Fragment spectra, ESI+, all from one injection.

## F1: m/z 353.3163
mz[67.0548]=61 <C5H7+>
mz[69.0706]=74 <C5H9+>
mz[79.0550]=54 <C6H7+>
mz[81.0706]=56 <C6H9+>
mz[95.0862]=71 <C7H11+>
mz[109.1017]=140 <C8H13+>
mz[121.0662]=56
mz[121.1010]=88 <C9H13+>
mz[133.1023]=78 <C10H13+>
mz[145.1015]=92 <C11H13+>
mz[154.1228]=999 <C9H16NO+ (C12H25NO lost)>
mz[163.1499]=51
mz[171.1494]=565 <C9H19N2O+ (C12H22O lost)>
mz[173.0976]=53 <C12H13O+ (C9H28N2O lost)>
mz[191.1053]=63
mz[219.0490]=53
mz[224.2587]=80
mz[285.0081]=53
Call: Ion C21H41N2O2+, likely [M+H]+ of C21H40N2O2; structure open. tR 9.6 min.

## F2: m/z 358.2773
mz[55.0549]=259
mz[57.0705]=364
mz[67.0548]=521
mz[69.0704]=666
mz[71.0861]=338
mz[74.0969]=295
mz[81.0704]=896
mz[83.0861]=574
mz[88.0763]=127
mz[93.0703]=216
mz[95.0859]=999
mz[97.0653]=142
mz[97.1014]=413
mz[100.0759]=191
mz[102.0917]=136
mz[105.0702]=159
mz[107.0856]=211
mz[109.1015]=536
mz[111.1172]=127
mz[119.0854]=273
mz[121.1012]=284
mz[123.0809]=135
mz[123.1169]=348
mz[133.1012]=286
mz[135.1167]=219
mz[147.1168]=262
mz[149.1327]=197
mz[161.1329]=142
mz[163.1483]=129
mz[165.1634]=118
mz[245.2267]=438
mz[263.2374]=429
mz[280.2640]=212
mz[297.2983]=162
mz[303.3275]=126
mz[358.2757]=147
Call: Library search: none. Formula candidates: C20H40NO2S+, score 0.88. The first would be C20H39NO2S as [M+H]+. Assuming C20H40NO2S+: fragments: 280.2640 C18H34NO+, 263.2374 C18H31O+, 245.2267 C18H29+, 165.1634 C12H21+, 163.1483 C12H19+, 161.1329 C12H17+, 149.1327 C11H17+, 147.1168 C11H15+, 135.1167 C10H15+, 133.1012 C10H13+, 123.1169 C9H15+, 123.0809 C8H11O+, 121.1012 C9H13+, 119.0854 C9H11+, 111.1172 C8H15+, 109.1015 C8H13+, 107.0856 C8H11+, 105.0702 C8H9+, 102.0917 C5H12NO+, 100.0759 C5H10NO+, 97.1014 C7H13+, 97.0653 C6H9O+, 95.0859 C7H11+, 93.0703 C7H9+, 88.0763 C4H10NO+, 83.0861 C6H11+, 81.0704 C6H9+, 74.0969 C4H12N+, 71.0861 C5H11+, 69.0704 C5H9+, 67.0548 C5H7+, 57.0705 C4H9+, 55.0549 C4H7+. tR 9.5 min.

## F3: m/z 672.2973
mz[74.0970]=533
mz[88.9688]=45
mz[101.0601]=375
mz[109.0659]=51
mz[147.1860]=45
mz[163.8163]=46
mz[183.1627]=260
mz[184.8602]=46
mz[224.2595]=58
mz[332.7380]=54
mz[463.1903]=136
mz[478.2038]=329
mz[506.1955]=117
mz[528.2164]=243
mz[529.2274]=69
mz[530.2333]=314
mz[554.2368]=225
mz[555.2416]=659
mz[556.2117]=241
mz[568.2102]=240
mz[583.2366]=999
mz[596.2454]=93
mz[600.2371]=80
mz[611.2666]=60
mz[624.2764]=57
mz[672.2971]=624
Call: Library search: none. Formula: undetermined. By mass alone: 101.0601 C5H9O2+, 74.0970 C4H12N+. tR 9.6 min.

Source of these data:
Source given for the study: environmental samples
Instrument: Q Exactive HF
Study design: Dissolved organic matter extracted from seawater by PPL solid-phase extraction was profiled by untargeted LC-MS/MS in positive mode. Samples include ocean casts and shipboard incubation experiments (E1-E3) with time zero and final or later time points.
Preparation in this study: Seawater DOM solid-phase extracted on PPL cartridges; LC-MS/MS in positive mode on a Q Exactive HF.
Sample metadata: extract: PPL solid-phase extraction; method: LC-MS/MS positive mode, Q Exactive HF; material: seawater dissolved organic matter; setting: incubation experiment E3
Study: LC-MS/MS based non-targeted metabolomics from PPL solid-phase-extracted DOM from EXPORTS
